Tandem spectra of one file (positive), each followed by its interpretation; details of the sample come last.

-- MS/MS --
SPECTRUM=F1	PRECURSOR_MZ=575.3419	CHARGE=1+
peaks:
[189.1120,1000] "C9H17O4+"
[125.0960,874] "C8H13O+"
[227.1275,800] "C12H19O4+"
[97.1011,545] "C7H13+"
[387.2373,512] "C20H35O7+"
[369.2267,415] "C20H33O6+"
[415.2321,287] "C21H35O8+"
[245.1381,227] "C12H21O5+"
[539.3212,218] "C29H47O9+ (loss of 2 H2O)"
[557.3316,196] "C29H49O10+ (loss of H2O)"
[107.0854,157] "C8H11+"
[83.0854,153] "C6H11+"
[171.1013,147] "C9H15O3+"
[153.0908,143] "C9H13O2+"
[143.1065,111] "C8H15O2+"
[55.0545,111] "C4H7+"
[397.2216,107] "C21H33O7+"
[67.0543,74] "C5H7+"
[135.0803,68] "C9H11O+"
[388.2408,61]
[79.0542,60] "C6H7+"
[228.1308,57]
[370.2300,52]
[81.0698,50] "C6H9+"
[190.1154,50]
[540.3253,46]
[416.2354,41]
[69.0335,41] "C4H5O+"
[126.0994,40]
[89.0596,37]
[558.3344,37]
[199.1326,31]
[93.0698,30]
[313.2005,29]
[295.1901,28]
[69.0699,28]
Call: Ion formula probably C29H51O11+. tR 5.7 min.

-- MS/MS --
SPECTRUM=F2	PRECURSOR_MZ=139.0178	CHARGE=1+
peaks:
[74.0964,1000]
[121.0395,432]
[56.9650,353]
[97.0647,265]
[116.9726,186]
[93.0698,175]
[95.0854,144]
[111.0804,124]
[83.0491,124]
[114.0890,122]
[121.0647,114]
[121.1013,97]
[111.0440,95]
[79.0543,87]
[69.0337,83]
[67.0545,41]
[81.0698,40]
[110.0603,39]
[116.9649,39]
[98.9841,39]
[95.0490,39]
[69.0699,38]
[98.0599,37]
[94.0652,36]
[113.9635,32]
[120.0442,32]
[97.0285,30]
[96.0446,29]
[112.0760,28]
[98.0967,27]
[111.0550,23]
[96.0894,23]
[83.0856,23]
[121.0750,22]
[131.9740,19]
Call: Not annotated. tR 5.6 min.

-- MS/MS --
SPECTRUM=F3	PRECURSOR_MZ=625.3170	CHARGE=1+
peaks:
[625.3177,1000] "C30H50NaO12+ (precursor)"
[437.2139,232] "C21H34NaO8+"
[211.0939,181] "C9H16NaO4+"
[227.1275,98] "C12H19O4+"
[89.0597,79] "C4H9O2+"
[125.0960,69] "C8H13O+"
[189.1117,55] "C9H17O4+"
[87.0440,50] "C4H7O2+"
[97.1012,38] "C7H13+"
[133.0859,38]
[103.0389,31] "C4H7O3+"
[73.0285,26] "C3H5O2+"
[438.2171,26]
[153.0910,26] "C9H13O2+"
[119.0524,23]
[107.0855,20] "C8H11+"
[93.0364,18]
[163.0778,16]
[147.0470,16]
[81.0699,15] "C6H9+"
[67.0543,15] "C5H7+"
[59.0493,14] "C3H7O+"
[228.1309,13]
[177.1118,13]
[109.1011,12] "C8H13+"
[83.0855,12] "C6H11+"
[415.2322,11] "C21H35O8+"
[135.0805,11] "C9H11O+"
[55.0546,11] "C4H7+"
[212.0976,11]
[95.0854,10] "C7H11+"
[163.1114,10] "C11H15O+"
[93.0696,10] "C7H9+"
[175.0961,9]
[167.0554,9]
[551.2802,9]
Call: Ion formula probably C30H50NaO12+. tR 5.9 min.

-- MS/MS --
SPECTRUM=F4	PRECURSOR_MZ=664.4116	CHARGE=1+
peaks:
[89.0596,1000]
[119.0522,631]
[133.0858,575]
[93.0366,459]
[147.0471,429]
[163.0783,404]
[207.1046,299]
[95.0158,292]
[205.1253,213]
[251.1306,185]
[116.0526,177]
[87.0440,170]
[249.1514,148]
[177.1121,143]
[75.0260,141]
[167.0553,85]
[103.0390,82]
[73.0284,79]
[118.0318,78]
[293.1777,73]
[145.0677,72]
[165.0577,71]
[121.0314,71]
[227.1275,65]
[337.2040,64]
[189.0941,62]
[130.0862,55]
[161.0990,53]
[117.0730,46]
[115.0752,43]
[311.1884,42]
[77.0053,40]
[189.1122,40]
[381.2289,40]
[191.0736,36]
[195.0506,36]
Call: By mass alone: 130.0862 C6H12NO2+, 103.0390 C4H7O3+, 89.0596 C4H9O2+, 87.0440 C4H7O2+, 73.0284 C3H5O2+. tR 5.7 min.

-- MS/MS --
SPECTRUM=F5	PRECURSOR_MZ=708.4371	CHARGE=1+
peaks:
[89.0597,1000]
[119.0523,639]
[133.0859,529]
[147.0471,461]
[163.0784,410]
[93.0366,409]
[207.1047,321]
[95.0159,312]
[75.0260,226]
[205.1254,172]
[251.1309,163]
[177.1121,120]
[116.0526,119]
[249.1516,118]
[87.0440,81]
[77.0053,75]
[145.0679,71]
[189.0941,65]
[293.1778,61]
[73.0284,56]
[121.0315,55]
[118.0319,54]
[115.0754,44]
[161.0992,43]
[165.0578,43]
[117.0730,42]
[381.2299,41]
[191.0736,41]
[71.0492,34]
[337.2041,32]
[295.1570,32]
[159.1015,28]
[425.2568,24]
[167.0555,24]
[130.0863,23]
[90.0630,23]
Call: By mass alone: 89.0597 C4H9O2+, 87.0440 C4H7O2+, 73.0284 C3H5O2+. tR 5.7 min.

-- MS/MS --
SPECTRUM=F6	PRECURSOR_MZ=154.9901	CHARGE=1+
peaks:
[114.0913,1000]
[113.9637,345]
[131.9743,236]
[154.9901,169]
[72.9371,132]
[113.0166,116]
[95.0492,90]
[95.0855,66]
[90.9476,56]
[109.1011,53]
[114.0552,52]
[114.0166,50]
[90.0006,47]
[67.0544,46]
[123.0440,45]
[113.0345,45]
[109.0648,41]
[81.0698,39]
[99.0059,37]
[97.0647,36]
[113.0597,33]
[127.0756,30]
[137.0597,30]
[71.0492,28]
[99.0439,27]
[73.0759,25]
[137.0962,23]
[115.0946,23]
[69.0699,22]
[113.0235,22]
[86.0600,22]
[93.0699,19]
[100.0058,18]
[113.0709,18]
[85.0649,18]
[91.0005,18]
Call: Reads as iron adduct ion (FeC4H7N2O+). This scan alone may not settle the call. tR 5.8 min.

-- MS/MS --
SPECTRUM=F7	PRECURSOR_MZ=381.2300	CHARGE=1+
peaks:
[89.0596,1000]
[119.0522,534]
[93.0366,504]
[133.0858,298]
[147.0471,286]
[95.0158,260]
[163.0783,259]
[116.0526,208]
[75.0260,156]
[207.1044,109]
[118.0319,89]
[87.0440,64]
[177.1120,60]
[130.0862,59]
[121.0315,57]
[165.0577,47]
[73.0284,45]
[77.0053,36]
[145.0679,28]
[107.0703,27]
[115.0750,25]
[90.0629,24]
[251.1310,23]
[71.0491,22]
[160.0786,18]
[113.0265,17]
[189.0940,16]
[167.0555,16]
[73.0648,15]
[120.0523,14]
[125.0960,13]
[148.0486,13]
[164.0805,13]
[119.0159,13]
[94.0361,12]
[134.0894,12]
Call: Tentative formulas, best first: C18H37O6S+ (score 0.27, explains 87%). By mass alone: 130.0862 C6H12NO2+, 89.0596 C4H9O2+, 87.0440 C4H7O2+. tR 5.7 min.

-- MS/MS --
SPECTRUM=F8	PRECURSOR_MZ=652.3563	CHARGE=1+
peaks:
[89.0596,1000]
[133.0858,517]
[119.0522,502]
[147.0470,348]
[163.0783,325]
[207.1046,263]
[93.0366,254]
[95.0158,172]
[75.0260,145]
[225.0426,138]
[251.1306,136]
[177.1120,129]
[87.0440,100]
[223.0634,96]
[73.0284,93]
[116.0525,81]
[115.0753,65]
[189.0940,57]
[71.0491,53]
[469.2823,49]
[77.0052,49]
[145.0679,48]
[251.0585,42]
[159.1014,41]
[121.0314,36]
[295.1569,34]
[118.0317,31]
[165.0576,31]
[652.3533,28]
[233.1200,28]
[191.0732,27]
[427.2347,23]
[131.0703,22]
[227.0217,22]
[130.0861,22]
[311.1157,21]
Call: By mass alone: 115.0753 C6H11O2+, 89.0596 C4H9O2+, 87.0440 C4H7O2+, 73.0284 C3H5O2+, 71.0491 C4H7O+. tR 5.9 min.

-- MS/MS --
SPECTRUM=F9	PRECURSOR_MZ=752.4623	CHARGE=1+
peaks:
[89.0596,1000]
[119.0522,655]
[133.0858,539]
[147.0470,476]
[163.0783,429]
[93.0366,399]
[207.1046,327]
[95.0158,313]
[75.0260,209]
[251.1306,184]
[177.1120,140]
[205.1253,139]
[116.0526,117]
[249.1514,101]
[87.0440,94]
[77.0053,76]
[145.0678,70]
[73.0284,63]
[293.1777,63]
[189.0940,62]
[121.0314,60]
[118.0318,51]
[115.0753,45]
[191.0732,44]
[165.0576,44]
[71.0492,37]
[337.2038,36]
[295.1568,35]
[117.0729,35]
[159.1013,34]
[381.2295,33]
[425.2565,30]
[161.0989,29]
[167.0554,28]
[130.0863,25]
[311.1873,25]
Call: Tentative formulas, best first: C37H70NO12S+ (score 0.11, explains 100%). By mass alone: 89.0596 C4H9O2+, 87.0440 C4H7O2+, 73.0284 C3H5O2+. tR 5.7 min.

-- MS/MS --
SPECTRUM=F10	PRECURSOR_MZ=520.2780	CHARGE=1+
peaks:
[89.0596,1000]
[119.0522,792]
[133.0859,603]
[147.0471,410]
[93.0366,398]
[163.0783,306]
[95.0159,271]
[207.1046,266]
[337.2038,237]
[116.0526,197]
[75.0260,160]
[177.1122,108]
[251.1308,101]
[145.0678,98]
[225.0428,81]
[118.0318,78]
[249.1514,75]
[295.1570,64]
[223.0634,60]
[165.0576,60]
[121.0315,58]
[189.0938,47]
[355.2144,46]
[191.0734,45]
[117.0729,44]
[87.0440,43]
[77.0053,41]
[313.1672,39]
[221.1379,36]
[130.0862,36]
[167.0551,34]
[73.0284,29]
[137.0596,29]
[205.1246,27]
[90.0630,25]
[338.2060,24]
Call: Tentative formulas, best first: C21H46NO11S+ (score 0.09, explains 100%). By mass alone: 89.0596 C4H9O2+. tR 5.8 min.

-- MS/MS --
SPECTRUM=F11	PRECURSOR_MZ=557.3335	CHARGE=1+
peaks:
[89.0596,1000] "C4H9O2+"
[133.0858,487]
[119.0522,326]
[93.0366,225]
[147.0470,196]
[87.0440,181] "C4H7O2+"
[163.0783,159]
[73.0284,148] "C3H5O2+"
[177.1120,137]
[95.0158,133]
[207.1046,108]
[75.0260,90]
[116.0526,81]
[115.0753,73] "C6H11O2+"
[71.0491,68] "C4H7O+"
[145.0678,50]
[189.0942,49]
[251.1307,48]
[159.1014,47] "C8H15O3+"
[221.1381,42] "C10H21O5+"
[130.0862,42]
[80.0544,34]
[131.0702,33]
[118.0319,32]
[199.1254,31]
[73.0648,30]
[121.0314,30]
[102.0675,29]
[165.0577,27]
[90.0630,25]
[107.0702,24]
[155.0986,24]
[134.0890,23]
[124.0805,21]
[77.0052,20]
[175.0965,20]
Call: Ion formula probably C29H49O10+. This scan alone may not settle the call. tR 5.8 min.

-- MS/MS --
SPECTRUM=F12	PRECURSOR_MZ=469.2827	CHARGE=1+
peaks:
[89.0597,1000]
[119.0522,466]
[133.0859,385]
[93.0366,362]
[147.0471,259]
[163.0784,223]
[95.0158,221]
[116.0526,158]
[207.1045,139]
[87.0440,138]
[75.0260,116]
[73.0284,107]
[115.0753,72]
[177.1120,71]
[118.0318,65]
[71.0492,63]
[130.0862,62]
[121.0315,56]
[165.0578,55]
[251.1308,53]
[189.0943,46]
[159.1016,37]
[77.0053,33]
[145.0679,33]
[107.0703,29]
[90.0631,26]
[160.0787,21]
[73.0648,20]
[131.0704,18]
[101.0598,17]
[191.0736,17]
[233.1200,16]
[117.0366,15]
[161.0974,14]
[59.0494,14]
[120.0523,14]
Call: Tentative formulas, best first: C22H45O8S+ (score 0.14, explains 89%). By mass alone: 130.0862 C6H12NO2+, 115.0753 C6H11O2+, 89.0597 C4H9O2+, 87.0440 C4H7O2+, 73.0284 C3H5O2+, 71.0492 C4H7O+. tR 5.7 min.

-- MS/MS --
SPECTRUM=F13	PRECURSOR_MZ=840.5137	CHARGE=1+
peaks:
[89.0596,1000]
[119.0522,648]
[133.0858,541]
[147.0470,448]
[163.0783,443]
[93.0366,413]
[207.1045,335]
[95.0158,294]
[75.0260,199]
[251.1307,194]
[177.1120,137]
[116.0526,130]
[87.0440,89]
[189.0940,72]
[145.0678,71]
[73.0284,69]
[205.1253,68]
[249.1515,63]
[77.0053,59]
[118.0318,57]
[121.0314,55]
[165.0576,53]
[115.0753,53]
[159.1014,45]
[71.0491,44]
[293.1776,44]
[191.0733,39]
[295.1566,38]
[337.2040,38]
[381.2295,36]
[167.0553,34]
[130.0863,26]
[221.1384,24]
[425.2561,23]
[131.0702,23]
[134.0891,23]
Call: By mass alone: 115.0753 C6H11O2+, 89.0596 C4H9O2+, 87.0440 C4H7O2+, 73.0284 C3H5O2+. tR 5.7 min.

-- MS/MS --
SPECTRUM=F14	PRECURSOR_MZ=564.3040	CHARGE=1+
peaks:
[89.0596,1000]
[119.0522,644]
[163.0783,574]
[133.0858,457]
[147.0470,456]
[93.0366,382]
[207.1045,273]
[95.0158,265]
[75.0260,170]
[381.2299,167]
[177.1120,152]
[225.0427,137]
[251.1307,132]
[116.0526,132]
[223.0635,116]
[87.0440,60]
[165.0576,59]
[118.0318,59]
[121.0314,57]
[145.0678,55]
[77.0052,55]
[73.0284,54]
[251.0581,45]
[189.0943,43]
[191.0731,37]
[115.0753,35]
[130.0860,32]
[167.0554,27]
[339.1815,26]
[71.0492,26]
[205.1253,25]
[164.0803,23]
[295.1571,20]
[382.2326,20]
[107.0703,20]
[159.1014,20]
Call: By mass alone: 89.0596 C4H9O2+, 87.0440 C4H7O2+, 73.0284 C3H5O2+. tR 5.9 min.

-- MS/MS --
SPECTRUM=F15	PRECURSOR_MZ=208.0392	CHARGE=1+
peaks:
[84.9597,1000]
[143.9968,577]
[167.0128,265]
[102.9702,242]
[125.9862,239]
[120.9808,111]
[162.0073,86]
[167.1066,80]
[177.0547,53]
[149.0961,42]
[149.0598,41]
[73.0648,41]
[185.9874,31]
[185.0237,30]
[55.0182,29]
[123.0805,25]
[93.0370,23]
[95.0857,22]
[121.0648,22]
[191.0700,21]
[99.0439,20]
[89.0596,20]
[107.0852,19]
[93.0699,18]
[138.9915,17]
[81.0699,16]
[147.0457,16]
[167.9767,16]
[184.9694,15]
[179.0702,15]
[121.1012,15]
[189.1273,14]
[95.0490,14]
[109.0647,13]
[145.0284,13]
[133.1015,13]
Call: Reads as inorganic or metal-containing ion. This scan alone may not settle the call. tR 5.6 min.

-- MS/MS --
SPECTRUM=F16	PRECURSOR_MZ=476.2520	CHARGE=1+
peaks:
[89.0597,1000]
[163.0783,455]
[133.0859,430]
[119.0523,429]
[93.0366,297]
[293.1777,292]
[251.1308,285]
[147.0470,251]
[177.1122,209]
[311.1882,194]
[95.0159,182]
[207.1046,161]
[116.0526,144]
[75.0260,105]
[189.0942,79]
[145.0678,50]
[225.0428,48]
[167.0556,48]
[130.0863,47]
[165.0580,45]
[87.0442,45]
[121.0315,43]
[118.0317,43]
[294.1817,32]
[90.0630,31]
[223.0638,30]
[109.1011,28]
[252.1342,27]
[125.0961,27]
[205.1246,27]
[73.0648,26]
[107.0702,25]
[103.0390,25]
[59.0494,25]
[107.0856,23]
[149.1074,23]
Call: Tentative formulas, best first: C19H42NO10S+ (score 0.11, explains 98%). By mass alone: 89.0597 C4H9O2+. tR 5.9 min.

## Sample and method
Source given for the study: built environment
Mass spectrometer: Q Exactive
Study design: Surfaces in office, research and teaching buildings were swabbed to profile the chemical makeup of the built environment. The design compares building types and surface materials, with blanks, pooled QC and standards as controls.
Extract: 50% ethanol
Setting: research building
Method: C18 positive ESI Q Exactive Plus
Surface location: WomensRestroom_DoorHandle
Material: metal surface swab
Project: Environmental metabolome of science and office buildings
